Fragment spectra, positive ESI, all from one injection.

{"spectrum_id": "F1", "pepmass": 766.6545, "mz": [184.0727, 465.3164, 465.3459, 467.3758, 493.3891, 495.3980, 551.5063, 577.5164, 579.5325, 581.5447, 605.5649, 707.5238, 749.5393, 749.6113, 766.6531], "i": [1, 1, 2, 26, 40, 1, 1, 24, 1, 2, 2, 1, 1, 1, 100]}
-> Best ion formula, uncertain: C46H88NO7+. Retention 506 s.
Assigned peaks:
  766.6531 = C46H88NO7+ (precursor)
  605.5649 = C43H73O+
  493.3891 = C30H53O5+
  467.3758 = C28H51O5+

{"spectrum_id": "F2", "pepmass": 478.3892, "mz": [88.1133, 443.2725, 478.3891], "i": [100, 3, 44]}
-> Best ion formula, uncertain: C29H52NO4+. Retention 389 s.
Assigned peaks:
  478.3891 = C29H52NO4+ (precursor)
  88.1133 = C5H14N+

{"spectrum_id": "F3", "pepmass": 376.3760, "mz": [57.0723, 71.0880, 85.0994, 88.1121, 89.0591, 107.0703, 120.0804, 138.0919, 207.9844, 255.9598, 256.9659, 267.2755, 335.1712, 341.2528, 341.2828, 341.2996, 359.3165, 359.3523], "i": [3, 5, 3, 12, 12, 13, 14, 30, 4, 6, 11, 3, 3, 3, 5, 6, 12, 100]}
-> [M+NH4]+ of C22H46O3; a weak lead is 2-(2-octadecoxyethoxy)ethanol, CCCCCCCCCCCCCCCCCCOCCOCCO or something close to it. Retention 291 s.
Assigned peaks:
  359.3523 = C22H47O3+
  107.0703 = C4H11O3+
Possible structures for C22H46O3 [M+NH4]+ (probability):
  2-(2-octadecoxyethoxy)ethanol, CCCCCCCCCCCCCCCCCCOCCOCCO: 54%
  other: 46%

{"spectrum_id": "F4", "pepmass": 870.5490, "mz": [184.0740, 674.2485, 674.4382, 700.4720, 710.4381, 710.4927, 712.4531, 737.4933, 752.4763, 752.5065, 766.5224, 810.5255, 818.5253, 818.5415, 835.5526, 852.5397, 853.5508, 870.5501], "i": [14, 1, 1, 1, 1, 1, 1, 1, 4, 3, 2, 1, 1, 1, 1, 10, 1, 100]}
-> Best ion formula, uncertain: C46H81NO12P+. Class: Glycerophospholipids. Retention 229 s.
Assigned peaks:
  870.5501 = C46H81NO12P+ (precursor)
  852.5397 = C46H79NO11P+
  810.5255 = C44H77NO10P+
  766.5224 = C39H77NO11P+
  737.4933 = C45H70O6P+
  710.4927 = C43H69NO5P+
  184.0740 = C5H15NO4P+

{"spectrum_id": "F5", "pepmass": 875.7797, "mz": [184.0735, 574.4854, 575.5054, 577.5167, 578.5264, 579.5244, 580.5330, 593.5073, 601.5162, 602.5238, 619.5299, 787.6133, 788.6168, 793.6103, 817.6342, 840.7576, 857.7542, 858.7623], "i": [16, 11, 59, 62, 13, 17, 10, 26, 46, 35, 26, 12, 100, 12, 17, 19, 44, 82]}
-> Best ion formula, uncertain: C54H103N2O6+. This ion alone may not settle the call. Retention 565 s.
Assigned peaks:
  858.7623 = C54H100NO6+
  857.7542 = C54H99NO6+•
  619.5299 = C39H71O5+
  601.5162 = C34H69N2O6+
  580.5330 = C36H70NO4+
  577.5167 = C32H69N2O6+
  575.5054 = C37H67O4+
  574.4854 = C36H64NO4+
  184.0735 = C9H12O4+•

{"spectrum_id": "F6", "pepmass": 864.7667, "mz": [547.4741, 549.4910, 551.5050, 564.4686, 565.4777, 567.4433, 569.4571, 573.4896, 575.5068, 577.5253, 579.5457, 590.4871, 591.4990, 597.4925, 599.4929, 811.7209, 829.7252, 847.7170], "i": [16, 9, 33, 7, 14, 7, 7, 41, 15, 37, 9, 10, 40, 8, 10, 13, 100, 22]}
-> Ion C53H102NO7+, likely [M+NH4]+ of C53H98O7; structure open. Retention 557 s.
Assigned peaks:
  829.7252 = C53H97O6+
  811.7209 = C53H95O5+
  599.4929 = C35H67O7+
  591.4990 = C37H67O5+
  575.5068 = C37H67O4+
  551.5050 = C35H67O4+
  549.4910 = C35H65O4+
  547.4741 = C35H63O4+

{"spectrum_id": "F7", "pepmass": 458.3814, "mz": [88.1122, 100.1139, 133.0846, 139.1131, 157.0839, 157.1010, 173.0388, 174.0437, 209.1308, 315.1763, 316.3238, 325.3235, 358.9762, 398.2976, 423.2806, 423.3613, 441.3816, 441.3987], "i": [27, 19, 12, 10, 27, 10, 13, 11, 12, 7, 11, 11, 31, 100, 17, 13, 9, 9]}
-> Small ions: 157.1010 C12H13+, 139.1131 C9H15O+, 88.1122 C5H14N+. Retention 289 s.

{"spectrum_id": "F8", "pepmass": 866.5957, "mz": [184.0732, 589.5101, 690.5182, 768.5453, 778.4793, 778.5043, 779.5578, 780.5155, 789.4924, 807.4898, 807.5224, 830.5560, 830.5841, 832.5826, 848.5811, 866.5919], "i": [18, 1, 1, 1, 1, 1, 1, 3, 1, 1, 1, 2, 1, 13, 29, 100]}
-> Likely the lipid PC 40:6;O2 (C48H84NO10P, [M+H]+). Retention 314 s.
Assigned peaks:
  866.5919 = C48H85NO10P+ (precursor)
  848.5811 = C48H83NO9P+
  780.5155 = C43H75NO9P+
  184.0732 = C5H15NO4P+

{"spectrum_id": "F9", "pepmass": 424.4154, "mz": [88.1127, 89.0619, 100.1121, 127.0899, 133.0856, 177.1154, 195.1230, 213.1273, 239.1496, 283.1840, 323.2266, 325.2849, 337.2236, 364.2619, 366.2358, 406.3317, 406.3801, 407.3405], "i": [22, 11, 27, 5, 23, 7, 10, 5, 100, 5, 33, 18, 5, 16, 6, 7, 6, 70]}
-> Small ions: 100.1121 C6H14N+, 88.1127 C5H14N+. Retention 225 s.

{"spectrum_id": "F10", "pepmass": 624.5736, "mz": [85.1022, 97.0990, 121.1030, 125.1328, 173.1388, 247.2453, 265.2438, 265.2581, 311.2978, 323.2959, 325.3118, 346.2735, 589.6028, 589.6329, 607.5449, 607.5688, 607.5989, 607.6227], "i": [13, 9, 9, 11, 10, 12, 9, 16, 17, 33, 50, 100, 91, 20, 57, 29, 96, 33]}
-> Best ion formula, uncertain: C42H74NO2+. Retention 564 s.
Assigned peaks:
  607.5688 = C42H73NO+•
  607.5449 = C42H71O2+
  346.2735 = C22H36NO2+
  325.3118 = C21H41O2+
  323.2959 = C21H39O2+
  125.1328 = C9H17+
  85.1022 = C6H13+

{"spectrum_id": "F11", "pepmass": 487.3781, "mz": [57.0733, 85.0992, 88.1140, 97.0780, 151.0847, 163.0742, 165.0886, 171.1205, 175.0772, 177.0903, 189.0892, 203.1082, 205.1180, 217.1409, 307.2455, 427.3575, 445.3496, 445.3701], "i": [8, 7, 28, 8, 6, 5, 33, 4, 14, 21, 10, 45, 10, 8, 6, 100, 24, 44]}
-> Precursor loses C2H2O to 445.3701, C2H4O2 to 427.3575. Retention 289 s.

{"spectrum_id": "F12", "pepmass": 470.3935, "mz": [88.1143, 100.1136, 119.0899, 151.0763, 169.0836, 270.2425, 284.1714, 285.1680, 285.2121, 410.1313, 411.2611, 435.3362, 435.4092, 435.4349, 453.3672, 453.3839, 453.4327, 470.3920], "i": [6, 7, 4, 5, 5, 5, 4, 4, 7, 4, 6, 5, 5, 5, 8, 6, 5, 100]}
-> Precursor loses NH3 to 453.3672. Retention 276 s.

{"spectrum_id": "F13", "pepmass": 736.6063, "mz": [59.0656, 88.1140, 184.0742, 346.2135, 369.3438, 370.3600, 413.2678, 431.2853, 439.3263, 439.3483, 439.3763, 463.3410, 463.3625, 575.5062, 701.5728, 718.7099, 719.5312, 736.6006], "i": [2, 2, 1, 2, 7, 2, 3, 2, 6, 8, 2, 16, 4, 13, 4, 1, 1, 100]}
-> Precursor loses H2O + NH3 to 701.5728. Retention 471 s.

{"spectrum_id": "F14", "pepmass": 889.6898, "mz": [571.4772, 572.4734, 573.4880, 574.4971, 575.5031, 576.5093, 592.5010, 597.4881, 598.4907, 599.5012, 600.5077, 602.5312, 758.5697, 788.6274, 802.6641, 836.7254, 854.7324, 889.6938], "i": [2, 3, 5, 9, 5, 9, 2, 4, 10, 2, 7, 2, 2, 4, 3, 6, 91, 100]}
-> Best ion formula, uncertain: C55H94NaO7+. This ion alone may not settle the call. Retention 539 s.

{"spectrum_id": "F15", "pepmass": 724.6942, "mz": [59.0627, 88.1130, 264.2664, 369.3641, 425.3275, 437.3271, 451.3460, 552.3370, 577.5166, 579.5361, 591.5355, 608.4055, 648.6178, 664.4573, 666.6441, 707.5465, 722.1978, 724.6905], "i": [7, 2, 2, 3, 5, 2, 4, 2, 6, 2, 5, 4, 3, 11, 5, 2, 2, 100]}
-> Small ions: 88.1130 C5H14N+. Retention 489 s.

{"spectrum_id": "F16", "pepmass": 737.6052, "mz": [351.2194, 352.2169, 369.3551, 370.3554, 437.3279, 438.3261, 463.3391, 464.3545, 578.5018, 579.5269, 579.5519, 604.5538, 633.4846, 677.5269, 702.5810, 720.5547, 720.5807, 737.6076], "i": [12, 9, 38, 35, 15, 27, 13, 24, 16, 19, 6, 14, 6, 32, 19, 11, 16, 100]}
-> Precursor loses NH3 to 720.5807. Retention 476 s.

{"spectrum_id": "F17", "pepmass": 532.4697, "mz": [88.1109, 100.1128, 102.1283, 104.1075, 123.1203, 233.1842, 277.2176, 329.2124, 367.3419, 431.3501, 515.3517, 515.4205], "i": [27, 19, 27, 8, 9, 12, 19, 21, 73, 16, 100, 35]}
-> Small ions: 104.1075 C5H14NO+, 102.1283 C6H16N+, 100.1128 C6H14N+. Retention 328 s.

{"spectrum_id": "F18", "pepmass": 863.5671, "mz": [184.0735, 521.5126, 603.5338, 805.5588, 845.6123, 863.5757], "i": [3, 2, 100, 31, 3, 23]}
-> Likely the lipid PI 36:2 (C45H83O13P, [M+H]+). A better scan would help confirm this. Retention 347 s.
Assigned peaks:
  863.5757 = C45H84O13P+ (precursor)
  805.5588 = C43H82O11P+
  603.5338 = C39H71O4+

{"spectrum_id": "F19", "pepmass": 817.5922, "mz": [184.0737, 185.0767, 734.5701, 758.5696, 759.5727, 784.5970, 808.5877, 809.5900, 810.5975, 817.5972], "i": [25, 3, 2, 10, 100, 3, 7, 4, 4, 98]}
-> A weak lead: PC O-40:8, C48H82NO7P, [M+H]+. What was isolated is the M+1 isotope of that ion. Retention 401 s.

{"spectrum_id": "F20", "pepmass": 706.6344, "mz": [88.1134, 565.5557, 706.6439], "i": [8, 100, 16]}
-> Formula candidates: C44H84NO5+ (score 0.54, explains 69%). Retention 463 s.

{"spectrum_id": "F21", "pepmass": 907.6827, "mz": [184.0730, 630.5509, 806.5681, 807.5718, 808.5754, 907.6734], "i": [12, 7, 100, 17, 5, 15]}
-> A weak lead: Hex2Cer 36:1;O2, C48H91NO13, [M+NH4]+. Retention 373 s.
Assigned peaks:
  806.5681 = C42H80NO13+
  184.0730 = C9H12O4+•

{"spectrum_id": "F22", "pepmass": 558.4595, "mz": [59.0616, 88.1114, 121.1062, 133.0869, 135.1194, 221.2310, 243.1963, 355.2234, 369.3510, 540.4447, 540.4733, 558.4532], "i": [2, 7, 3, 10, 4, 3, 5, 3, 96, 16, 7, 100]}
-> Small ions: 133.0869 C6H13O3+, 88.1114 C5H14N+. Retention 340 s.

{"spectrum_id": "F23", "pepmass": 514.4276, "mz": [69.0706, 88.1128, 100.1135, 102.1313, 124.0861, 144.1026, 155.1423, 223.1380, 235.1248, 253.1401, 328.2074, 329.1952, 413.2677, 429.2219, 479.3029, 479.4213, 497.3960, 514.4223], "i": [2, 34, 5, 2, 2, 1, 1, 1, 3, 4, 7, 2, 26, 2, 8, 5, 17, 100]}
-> Small ions: 88.1128 C5H14N+, 69.0706 C5H9+. Retention 236 s.

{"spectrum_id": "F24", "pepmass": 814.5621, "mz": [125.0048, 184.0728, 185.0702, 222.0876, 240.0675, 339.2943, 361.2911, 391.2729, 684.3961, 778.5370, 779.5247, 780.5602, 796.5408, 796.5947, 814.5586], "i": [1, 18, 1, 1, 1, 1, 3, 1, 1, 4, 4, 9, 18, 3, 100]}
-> Best ion formula, uncertain: C44H81NO10P+. Retention 308 s.
Assigned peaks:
  814.5586 = C44H81NO10P+ (precursor)
  779.5247 = C44H76O9P+
  778.5370 = C44H77NO8P+
  361.2911 = C27H37+
  184.0728 = C5H15NO4P+

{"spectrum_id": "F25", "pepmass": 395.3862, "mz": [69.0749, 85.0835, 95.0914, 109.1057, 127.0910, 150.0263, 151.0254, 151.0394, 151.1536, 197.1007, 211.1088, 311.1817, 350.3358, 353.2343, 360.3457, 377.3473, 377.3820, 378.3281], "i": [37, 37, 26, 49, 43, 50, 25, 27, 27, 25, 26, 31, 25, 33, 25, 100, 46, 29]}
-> Not annotated. Retention 320 s.

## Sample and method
Organism or sample type: Mus musculus
Genotype: db/db
Health: diabetic
Enos background: +/+
Material: plasma
Project: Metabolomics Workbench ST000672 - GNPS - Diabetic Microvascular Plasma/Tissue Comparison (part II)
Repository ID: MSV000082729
